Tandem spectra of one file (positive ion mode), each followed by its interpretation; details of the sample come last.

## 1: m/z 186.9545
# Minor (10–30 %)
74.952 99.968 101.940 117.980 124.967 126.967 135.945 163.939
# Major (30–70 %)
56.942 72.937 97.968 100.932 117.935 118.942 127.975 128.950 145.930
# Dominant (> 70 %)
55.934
Likely inorganic or metal-containing ion. Estimated probability 0.80. It comes off at 1 s.

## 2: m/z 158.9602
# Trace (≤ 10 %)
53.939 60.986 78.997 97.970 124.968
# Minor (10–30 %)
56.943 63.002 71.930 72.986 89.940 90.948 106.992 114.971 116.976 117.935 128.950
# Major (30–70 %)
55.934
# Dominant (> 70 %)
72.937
Likely inorganic or metal-containing ion. Estimated probability 0.80. It comes off at 5 s.

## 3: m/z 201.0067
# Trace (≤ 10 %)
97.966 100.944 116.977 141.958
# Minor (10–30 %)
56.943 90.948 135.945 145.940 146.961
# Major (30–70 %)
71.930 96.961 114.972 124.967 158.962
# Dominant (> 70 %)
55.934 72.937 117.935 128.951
Likely inorganic or metal-containing ion. Estimated probability 0.80. It comes off at 12 s.

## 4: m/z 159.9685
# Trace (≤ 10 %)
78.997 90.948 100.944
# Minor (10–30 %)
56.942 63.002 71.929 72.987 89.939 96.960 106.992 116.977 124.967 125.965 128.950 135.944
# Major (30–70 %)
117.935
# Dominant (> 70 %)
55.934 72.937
Likely inorganic or metal-containing ion. Estimated probability 0.80. It comes off at 18 s.

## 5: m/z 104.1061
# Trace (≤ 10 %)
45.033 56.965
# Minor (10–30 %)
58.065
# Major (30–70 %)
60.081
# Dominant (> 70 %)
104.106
[M]+ of C5H14NO, probably Choline, C[N+](C)(C)CCO. This scan alone may not settle the call. Estimated probability 0.89. It comes off at 32 s.
Chance of each structure for C5H14NO [M]+: Choline, C[N+](C)(C)CCO (89%); none of these (11%)

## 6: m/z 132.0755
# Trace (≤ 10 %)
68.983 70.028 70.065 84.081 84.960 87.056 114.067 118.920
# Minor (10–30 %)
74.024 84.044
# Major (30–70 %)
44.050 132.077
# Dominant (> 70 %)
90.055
Main product ions: 114.067 C4H8N3O+, 90.055 C3H8NO2+, 87.056 C3H7N2O+, 74.024 C2H4NO2+, 70.028 C3H4NO+, 44.050 C2H6N+. Tentatively Creatine, CN(CC(=O)O)C(=N)N (C4H9N3O2, [M+H]+). Estimated probability 0.62. It comes off at 33 s.
Chance of each structure for C4H9N3O2 [M+H]+: Creatine, CN(CC(=O)O)C(=N)N (62%); 2-carbamimidamidopropanoic acid, CC(NC(=N)N)C(=O)O (6%); none of these (32%)

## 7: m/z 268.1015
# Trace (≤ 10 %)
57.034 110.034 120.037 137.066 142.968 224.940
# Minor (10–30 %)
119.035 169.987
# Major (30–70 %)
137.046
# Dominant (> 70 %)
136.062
Assigned ions: 137.046 C5H5N4O+, 136.062 C5H6N5+, 119.035 C5H3N4+, 110.034 C4H4N3O+. [M+H]+ of C10H13N5O4, probably Adenosine, Nc1ncnc2c1ncn2C1OC(CO)C(O)C1O. Class: Purine nucleosides. Estimated probability 0.81. It comes off at 45 s.
Chance of each structure for C10H13N5O4 [M+H]+: Adenosine, Nc1ncnc2c1ncn2C1OC(CO)C(O)C1O (81%); none of these (19%)

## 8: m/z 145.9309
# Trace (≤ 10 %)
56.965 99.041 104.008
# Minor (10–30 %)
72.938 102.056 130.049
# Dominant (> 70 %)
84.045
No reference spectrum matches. No confident formula. It comes off at 54 s.

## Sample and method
Sample origin: Mus musculus
Mass spectrometer: impact II
Preparation in this study: 10 mg tissue extracted with acetonitrile:methanol:water 2:2:1, dried, resuspended in acetonitrile-water 1:1; RP C18 UHPLC (BEH C18) on Bruker Impact II QTOF, positive mode.
Method: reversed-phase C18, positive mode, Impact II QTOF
Material: white adipose tissue
Dataset: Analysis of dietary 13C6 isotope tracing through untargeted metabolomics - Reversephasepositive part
